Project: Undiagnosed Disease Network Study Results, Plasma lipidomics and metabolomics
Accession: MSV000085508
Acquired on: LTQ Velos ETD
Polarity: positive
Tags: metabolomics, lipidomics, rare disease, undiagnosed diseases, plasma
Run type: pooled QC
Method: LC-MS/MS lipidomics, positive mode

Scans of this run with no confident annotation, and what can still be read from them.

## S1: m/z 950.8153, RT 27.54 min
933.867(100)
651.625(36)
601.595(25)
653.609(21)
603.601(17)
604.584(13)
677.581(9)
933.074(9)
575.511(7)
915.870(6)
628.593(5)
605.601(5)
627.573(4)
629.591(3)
Composition C61H108NO6+; not identified further. This scan alone may not settle the call. Some main peaks are unassigned, so the spectrum may be mixed.

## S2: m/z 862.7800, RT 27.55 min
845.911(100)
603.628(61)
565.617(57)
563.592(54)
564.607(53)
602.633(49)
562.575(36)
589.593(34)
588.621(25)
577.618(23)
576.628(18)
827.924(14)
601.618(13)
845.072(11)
Tentative composition C54H102NO6+. The selected precursor is its M+2 isotope peak.

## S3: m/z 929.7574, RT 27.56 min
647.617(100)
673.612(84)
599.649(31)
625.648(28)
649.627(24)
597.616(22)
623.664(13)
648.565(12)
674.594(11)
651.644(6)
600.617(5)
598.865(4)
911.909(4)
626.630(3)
Likely formula C59H102O6 ([M+Na]+, ion C59H102NaO6+). Likely class: Glycerolipids. This scan alone may not settle the call.
Peaks: m/z 625.648 C41H85O3+; m/z 647.617 C46H79O+

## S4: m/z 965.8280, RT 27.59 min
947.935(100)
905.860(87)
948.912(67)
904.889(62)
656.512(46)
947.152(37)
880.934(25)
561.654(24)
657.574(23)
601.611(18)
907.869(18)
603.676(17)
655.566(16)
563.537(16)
Tentative composition C61H109N2O6+. Another ion of the same compound would help confirm this.

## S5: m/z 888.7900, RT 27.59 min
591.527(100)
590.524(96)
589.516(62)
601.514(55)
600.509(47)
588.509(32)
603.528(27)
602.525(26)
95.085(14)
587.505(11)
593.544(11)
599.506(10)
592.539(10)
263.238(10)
Tentative composition C56H104NO6+. The selected precursor is its M+2 isotope peak.

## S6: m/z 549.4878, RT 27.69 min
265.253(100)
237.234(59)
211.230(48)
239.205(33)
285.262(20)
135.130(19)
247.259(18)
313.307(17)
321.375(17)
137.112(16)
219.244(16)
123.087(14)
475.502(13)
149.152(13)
Tentative composition C35H65O4+.

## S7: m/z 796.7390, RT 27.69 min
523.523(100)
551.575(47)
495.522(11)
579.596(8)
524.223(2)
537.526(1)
Composition C49H98NO6+; not identified further. This scan alone may not settle the call. Some main peaks are unassigned, so the spectrum may be mixed.

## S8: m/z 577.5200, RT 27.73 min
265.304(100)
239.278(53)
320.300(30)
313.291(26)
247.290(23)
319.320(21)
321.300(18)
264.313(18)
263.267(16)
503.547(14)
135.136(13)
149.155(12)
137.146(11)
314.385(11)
Composition C37H69O4+; not identified further. This scan alone may not settle the call.

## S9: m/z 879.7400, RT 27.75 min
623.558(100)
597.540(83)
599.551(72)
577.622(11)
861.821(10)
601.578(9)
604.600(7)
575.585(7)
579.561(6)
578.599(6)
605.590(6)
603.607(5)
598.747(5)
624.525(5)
Likely formula C55H100O6 ([M+Na]+, ion C55H100NaO6+). This scan alone may not settle the call.
Peaks: m/z 601.578 C37H77O5+; m/z 605.590 C40H77O3+; m/z 623.558 C37H76NaO5+

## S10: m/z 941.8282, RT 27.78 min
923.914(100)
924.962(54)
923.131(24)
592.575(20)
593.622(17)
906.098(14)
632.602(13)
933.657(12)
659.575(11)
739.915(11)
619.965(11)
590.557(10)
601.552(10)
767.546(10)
Tentative composition C59H109N2O6+. Another ion of the same compound would help confirm this.

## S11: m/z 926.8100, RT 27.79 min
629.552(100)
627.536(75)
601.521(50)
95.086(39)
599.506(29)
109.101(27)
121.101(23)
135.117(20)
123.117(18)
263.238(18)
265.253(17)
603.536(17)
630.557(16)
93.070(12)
Tentative composition C59H106NO6+.

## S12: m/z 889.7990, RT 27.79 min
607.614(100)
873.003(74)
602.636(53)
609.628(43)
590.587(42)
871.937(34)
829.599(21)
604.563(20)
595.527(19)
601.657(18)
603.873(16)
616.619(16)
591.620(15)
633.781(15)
Tentative composition C55H105N2O6+. Another ion of the same compound would help confirm this.

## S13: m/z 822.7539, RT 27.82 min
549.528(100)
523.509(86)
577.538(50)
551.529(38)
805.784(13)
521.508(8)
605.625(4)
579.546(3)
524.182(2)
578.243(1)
Tentative composition C51H100NO6+. This scan alone may not settle the call.
Peaks: m/z 523.509 C34H67O3+; m/z 549.528 C36H69O3+

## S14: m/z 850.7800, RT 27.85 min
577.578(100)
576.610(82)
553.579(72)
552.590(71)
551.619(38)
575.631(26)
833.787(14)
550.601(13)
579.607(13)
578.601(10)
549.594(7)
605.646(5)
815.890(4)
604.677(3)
Tentative composition C53H102NO6+. The selected precursor is its M+2 isotope peak.

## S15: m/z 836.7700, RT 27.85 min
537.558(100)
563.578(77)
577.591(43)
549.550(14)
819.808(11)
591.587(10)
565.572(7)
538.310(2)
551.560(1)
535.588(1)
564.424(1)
Composition C52H102NO6+; not identified further. This scan alone may not settle the call.
Peaks: m/z 563.578 C38H75O2+; m/z 577.591 C39H77O2+
